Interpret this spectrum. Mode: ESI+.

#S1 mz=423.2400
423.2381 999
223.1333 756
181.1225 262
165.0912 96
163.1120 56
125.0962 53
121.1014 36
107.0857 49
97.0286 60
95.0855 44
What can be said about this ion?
Low-mass fragments fit 163.1120 C11H15O+, 125.0962 C8H13O+, 107.0857 C8H11+, 97.0286 C5H5O2+, 95.0855 C7H11+. Tentative formulas, best first: C24H31N4O3+ (score 0.32, explains 97%). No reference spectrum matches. tR 6.7 min.

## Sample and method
Species: Pseudo-nitzschia delicatissima
MS platform: Q-Exactive
Extract: unfiltered
Material: culture dissolved organic matter
Dataset: Pseudonitzschia Metabolomes
Tags: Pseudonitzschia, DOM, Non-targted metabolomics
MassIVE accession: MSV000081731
